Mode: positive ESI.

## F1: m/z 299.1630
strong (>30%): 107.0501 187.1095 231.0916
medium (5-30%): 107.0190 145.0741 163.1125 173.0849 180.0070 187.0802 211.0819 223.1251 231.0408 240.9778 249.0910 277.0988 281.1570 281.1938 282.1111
Tentative composition C19H23O3+. Some main peaks are unassigned, so the spectrum may be mixed. Eluted at 3.2 min.

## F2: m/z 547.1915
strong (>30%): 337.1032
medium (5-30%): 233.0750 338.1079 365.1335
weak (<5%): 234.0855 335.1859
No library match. Candidate ion formulas, none certain: C26H31N2O11+, score 0.13. Eluted at 3.2 min.

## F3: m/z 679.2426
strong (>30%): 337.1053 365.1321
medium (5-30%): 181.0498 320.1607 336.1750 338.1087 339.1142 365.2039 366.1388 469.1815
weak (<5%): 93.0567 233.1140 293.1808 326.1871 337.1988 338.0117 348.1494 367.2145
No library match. No confident formula. Eluted at 3.2 min.

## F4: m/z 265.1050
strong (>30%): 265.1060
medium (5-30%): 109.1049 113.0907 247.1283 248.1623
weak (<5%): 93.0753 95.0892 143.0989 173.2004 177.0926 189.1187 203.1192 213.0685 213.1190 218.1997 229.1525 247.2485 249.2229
Tentative composition C12H18NaO5+. Another ion of the same compound would help confirm this. Eluted at 3.5 min.

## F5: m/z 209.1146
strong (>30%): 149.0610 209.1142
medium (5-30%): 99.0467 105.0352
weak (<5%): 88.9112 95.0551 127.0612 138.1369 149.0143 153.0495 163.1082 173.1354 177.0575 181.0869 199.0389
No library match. Candidate ion formulas, none certain: C12H17O3+, score 0.18. Losses from the precursor: CH2O2 to 163.1082. Eluted at 3.5 min.

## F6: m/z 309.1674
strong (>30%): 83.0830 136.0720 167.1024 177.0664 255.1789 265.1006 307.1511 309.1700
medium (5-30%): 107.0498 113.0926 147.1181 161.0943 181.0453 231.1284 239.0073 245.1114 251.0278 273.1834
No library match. No confident formula. Losses from the precursor: C6H10O5 to 147.1181. Eluted at 3.6 min.

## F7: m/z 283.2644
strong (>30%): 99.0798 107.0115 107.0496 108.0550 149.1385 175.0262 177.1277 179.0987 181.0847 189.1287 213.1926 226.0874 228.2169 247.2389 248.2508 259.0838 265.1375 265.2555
Tentative composition C18H35O2+. A better scan would help confirm this. Some main peaks are unassigned, so the spectrum may be mixed. Eluted at 3.6 min.

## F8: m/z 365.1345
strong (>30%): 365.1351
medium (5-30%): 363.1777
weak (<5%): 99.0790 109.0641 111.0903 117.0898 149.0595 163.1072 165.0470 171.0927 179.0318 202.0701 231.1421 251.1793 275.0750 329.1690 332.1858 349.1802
Ion formula C20H22NaO5+; adduct and structure open. Another ion of the same compound would help confirm this. Eluted at 3.7 min.

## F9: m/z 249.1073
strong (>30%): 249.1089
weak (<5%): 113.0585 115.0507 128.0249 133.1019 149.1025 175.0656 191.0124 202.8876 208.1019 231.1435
Ion formula C12H18NaO4+; adduct and structure open. Another ion of the same compound would help confirm this. Eluted at 3.7 min.

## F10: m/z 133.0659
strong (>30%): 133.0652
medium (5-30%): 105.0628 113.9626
Tentative composition C9H9O+. Possibly formed in the source. Eluted at 3.7 min.

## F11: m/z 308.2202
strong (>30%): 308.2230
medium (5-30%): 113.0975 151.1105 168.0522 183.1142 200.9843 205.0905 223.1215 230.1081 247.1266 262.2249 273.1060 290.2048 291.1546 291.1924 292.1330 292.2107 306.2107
Tentative composition C18H30NO3+. A better scan would help confirm this. Eluted at 3.8 min.

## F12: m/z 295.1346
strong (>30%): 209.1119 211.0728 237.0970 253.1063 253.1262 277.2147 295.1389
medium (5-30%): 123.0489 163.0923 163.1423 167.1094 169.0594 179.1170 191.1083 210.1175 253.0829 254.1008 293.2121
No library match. No confident formula. Losses from the precursor: C2H2O to 253.1262, C5H8O4 to 163.0923. Small ions: 163.1423 C7H19N2O2+. Eluted at 3.9 min.

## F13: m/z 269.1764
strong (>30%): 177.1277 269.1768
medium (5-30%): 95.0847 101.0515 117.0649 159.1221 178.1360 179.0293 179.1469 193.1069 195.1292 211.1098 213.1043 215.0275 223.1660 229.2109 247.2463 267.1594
Ion formula C15H25O4+; adduct and structure open. A better scan would help confirm this. Eluted at 4.0 min.

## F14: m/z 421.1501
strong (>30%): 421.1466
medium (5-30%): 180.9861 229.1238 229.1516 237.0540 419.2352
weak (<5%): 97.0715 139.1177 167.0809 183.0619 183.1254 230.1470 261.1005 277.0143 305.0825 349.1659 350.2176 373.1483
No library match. No confident formula. Losses from the precursor: CH4S to 373.1483. Eluted at 4.0 min.

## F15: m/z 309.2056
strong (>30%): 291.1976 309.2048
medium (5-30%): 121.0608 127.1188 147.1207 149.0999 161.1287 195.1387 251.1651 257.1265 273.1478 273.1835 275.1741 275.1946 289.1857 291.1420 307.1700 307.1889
Ion formula C18H29O4+; adduct and structure open. Eluted at 4.0 min.

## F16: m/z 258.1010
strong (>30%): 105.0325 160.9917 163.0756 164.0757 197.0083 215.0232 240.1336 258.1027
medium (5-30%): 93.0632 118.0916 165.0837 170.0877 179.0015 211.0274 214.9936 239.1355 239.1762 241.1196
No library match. No confident formula. Eluted at 4.1 min.

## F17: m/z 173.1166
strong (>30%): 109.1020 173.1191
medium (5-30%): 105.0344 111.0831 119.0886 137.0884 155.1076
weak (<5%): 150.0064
Ion C9H17O3+, likely [M+H]+ of C9H16O3; structure open. A better scan would help confirm this. (p = 0.88). Eluted at 4.2 min.

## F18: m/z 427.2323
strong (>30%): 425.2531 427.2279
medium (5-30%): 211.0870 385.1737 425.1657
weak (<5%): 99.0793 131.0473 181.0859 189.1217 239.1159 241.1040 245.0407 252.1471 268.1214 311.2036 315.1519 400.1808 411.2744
Ion formula C20H36NaO8+; adduct and structure open. Another ion of the same compound would help confirm this. Eluted at 4.2 min.

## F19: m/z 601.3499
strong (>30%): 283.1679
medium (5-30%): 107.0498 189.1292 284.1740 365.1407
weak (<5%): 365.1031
Tentative composition C38H49O6+. (p = 0.80). Eluted at 4.4 min.

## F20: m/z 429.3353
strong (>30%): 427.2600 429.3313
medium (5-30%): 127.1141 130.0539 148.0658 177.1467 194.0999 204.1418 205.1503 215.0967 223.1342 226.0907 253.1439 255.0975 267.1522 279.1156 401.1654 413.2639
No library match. No confident formula. Eluted at 4.4 min.

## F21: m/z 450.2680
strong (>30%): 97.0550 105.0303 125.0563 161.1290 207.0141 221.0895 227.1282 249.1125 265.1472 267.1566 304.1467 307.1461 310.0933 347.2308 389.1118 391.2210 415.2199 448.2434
Ion formula C21H40NO9+; adduct and structure open. A better scan would help confirm this. Eluted at 4.4 min.

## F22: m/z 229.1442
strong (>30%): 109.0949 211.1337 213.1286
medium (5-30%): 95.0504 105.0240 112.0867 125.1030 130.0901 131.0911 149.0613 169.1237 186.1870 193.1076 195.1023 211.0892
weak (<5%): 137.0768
Tentative composition C12H21O4+. A better scan would help confirm this. (p = 0.79). Eluted at 4.4 min.

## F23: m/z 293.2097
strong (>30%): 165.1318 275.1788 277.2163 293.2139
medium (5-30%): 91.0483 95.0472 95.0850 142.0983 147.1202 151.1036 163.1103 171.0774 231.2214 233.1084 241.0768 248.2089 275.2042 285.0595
Ion formula C18H29O3+; adduct and structure open. A better scan would help confirm this. Some main peaks are unassigned, so the spectrum may be mixed. Eluted at 4.4 min.

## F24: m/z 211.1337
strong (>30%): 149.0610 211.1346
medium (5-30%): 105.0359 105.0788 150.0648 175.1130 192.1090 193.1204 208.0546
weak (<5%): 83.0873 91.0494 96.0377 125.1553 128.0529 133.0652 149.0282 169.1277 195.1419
Ion C12H19O3+, likely [M+H]+ of C12H18O3; structure open. A better scan would help confirm this. (p = 0.79). Eluted at 4.4 min.

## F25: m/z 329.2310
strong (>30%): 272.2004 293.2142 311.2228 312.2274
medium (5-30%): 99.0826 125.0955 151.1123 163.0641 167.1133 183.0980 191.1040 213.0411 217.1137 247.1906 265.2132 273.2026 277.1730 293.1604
Tentative composition C18H33O5+. Eluted at 4.5 min.

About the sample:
Source given for the study: environmental samples
Instrument: maXis
Setting: temperate forest facility
Material: soil swab near human cadaver
Method: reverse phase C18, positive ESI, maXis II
Treatment: cadaver decomposition
Dataset: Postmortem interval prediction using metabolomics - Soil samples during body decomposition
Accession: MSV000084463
